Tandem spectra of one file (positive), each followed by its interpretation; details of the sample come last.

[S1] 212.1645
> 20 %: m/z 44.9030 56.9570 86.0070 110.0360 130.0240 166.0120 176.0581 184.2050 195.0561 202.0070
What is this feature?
Tentative composition C12H22NO2+. Eluted at 3.3 min.

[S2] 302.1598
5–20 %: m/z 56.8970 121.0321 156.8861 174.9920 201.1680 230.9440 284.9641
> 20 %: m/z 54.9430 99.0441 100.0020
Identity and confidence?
Tentative composition C14H24NO6+. Eluted at 3.3 min.

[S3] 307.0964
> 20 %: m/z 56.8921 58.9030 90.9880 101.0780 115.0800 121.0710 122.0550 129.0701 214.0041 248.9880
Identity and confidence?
No annotation. Eluted at 3.3 min.

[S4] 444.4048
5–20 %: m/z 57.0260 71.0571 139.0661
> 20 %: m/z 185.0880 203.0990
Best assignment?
Tentative composition C26H54NO4+. This ion alone may not settle the call. Some main peaks are unassigned, so the spectrum may be mixed. Eluted at 3.3 min.

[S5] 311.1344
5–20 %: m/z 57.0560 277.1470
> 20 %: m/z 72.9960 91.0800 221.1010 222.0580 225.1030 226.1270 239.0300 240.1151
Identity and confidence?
Likely siloxane background ion. This scan alone may not settle the call. Estimated probability 0.93. Eluted at 3.3 min.

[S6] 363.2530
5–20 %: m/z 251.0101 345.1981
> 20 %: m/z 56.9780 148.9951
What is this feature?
Tentative composition C22H35O4+. Some main peaks are unassigned, so the spectrum may be mixed. Eluted at 3.3 min.

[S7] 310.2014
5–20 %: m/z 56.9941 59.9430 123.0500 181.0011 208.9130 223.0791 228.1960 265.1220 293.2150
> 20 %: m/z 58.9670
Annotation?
Tentative composition C17H28NO4+. Some main peaks are unassigned, so the spectrum may be mixed. Eluted at 3.3 min.

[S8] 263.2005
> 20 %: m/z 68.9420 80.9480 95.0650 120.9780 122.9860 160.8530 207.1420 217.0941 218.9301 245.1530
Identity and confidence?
No confident match or formula. Eluted at 3.3 min.

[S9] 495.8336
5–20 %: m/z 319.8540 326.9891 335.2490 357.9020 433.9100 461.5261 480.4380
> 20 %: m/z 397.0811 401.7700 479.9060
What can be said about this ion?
Likely inorganic or metal-containing ion. Estimated probability 0.65. Eluted at 3.3 min.

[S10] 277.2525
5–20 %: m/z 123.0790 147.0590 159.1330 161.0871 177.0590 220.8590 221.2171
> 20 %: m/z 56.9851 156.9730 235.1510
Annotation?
Tentative composition C19H33O+. This scan alone may not settle the call. Some main peaks are unassigned, so the spectrum may be mixed. Eluted at 3.3 min.

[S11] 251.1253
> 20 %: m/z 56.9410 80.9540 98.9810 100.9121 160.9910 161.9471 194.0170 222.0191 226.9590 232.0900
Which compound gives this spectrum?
Tentative composition C12H20NaO4+. Some main peaks are unassigned, so the spectrum may be mixed. Eluted at 3.4 min.

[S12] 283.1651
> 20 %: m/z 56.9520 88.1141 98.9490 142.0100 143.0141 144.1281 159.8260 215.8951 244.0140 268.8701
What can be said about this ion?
Tentative composition C14H23N2O4+. This scan alone may not settle the call. Some main peaks are unassigned, so the spectrum may be mixed. Eluted at 3.4 min.

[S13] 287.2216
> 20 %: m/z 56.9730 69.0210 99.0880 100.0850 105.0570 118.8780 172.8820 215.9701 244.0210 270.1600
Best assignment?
The ion is C16H31O4+. This scan alone may not settle the call. Some main peaks are unassigned, so the spectrum may be mixed. Eluted at 3.4 min.

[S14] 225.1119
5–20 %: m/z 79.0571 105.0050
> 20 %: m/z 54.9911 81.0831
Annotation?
The ion is C12H17O4+. This scan alone may not settle the call. Some main peaks are unassigned, so the spectrum may be mixed. Eluted at 3.4 min.

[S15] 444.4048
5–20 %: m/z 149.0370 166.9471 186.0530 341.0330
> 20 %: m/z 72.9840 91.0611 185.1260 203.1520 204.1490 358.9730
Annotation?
Tentative composition C26H54NO4+. This scan alone may not settle the call. Some main peaks are unassigned, so the spectrum may be mixed. Eluted at 3.4 min.

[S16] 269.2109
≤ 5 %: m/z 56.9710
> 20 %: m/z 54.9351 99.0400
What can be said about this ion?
The ion is C16H29O3+. This scan alone may not settle the call. Some main peaks are unassigned, so the spectrum may be mixed. Eluted at 3.4 min.

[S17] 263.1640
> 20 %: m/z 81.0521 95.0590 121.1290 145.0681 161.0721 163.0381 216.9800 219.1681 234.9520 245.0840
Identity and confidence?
Tentative composition C16H23O3+. This scan alone may not settle the call. Some main peaks are unassigned, so the spectrum may be mixed. Eluted at 3.4 min.

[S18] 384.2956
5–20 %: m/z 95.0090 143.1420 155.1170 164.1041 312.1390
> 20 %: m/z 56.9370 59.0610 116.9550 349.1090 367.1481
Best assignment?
No confident match or formula. Eluted at 3.4 min.

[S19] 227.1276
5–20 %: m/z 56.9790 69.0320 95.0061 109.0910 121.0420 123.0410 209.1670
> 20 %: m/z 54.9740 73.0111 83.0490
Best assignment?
The ion is C12H19O4+. This scan alone may not settle the call. Some main peaks are unassigned, so the spectrum may be mixed. Eluted at 3.4 min.

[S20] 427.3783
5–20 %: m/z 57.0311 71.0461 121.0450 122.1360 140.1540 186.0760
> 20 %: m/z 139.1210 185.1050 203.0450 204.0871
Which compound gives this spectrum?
Tentative composition C26H51O4+. This scan alone may not settle the call. Some main peaks are unassigned, so the spectrum may be mixed. Eluted at 3.4 min.

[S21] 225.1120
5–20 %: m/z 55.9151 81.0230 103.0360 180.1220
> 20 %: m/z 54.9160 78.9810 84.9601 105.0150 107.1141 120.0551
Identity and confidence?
The ion is C12H17O4+. This scan alone may not settle the call. Some main peaks are unassigned, so the spectrum may be mixed. Eluted at 3.4 min.

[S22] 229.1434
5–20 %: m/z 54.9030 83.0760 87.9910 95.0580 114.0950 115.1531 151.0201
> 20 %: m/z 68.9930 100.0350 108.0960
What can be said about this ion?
Tentative composition C12H21O4+. This ion alone may not settle the call. Some main peaks are unassigned, so the spectrum may be mixed. Eluted at 3.4 min.

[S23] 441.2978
5–20 %: m/z 315.2690
> 20 %: m/z 99.0441 [C5H7O2+] 352.0660
Best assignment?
Likely Maxacalcitol, C=C1C(=CC=C2CCCC3(C)C2CCC3C(C)OCCC(C)(C)O)CC(O)CC1O (C26H42O4, [M+Na]+). Class: Steroids and steroid derivatives. Estimated probability 0.87. Eluted at 3.4 min.
Candidates for C26H42O4 [M+Na]+, with the chance of each: Maxacalcitol, C=C1C(=CC=C2CCCC3(C)C2CCC3C(C)OCCC(C)(C)O)CC(O)CC1O (87%); none of these (13%)

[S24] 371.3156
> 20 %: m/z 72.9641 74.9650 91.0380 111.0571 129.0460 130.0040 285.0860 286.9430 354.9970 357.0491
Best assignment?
Tentative composition C22H43O4+. Some main peaks are unassigned, so the spectrum may be mixed. Eluted at 3.4 min.

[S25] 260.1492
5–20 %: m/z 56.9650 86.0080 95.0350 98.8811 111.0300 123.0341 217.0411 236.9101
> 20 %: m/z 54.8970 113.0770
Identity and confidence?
Tentative composition C12H22NO5+. Some main peaks are unassigned, so the spectrum may be mixed. Eluted at 3.4 min.

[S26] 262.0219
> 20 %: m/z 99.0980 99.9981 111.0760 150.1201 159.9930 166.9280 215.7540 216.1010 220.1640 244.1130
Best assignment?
No confident match or formula. Eluted at 3.4 min.

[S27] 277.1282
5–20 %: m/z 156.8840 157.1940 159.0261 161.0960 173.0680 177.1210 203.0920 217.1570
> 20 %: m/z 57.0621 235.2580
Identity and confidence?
Unassigned. Eluted at 3.4 min.

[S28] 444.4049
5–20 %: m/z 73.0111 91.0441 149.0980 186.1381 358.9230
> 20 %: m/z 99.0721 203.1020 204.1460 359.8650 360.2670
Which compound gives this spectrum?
Tentative composition C26H54NO4+. Some main peaks are unassigned, so the spectrum may be mixed. Eluted at 3.4 min.

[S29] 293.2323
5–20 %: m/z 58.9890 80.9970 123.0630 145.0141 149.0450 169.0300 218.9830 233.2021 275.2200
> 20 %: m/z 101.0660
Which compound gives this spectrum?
Precursor loses H2O to 275.2200. Eluted at 3.4 min.

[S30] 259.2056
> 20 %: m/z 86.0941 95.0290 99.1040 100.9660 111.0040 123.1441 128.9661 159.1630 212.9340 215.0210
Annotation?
Tentative composition C18H27O+. Some main peaks are unassigned, so the spectrum may be mixed. Eluted at 3.4 min.

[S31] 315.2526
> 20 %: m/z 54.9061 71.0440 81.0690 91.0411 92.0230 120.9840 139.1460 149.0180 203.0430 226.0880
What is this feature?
Tentative composition C18H35O4+. Some main peaks are unassigned, so the spectrum may be mixed. Eluted at 3.4 min.

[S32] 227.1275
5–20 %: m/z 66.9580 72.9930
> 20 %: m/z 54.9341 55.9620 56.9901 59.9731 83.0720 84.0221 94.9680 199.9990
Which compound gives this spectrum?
The ion is C12H19O4+. This scan alone may not settle the call. Some main peaks are unassigned, so the spectrum may be mixed. Eluted at 3.4 min.

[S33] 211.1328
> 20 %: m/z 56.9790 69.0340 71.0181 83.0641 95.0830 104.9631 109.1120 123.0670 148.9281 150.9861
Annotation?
Tentative composition C12H19O3+. Eluted at 3.4 min.

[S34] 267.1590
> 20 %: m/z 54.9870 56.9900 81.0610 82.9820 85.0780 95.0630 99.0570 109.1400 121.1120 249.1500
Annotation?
Tentative composition C15H23O4+. Some main peaks are unassigned, so the spectrum may be mixed. Eluted at 3.4 min.

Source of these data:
Organism: Homo sapiens
MS platform: Orbitrap Eclipse
Sample: material: plasma (NIST SRM 1950 reference material); method: MS/MS in quadrupole linear ion trap
Data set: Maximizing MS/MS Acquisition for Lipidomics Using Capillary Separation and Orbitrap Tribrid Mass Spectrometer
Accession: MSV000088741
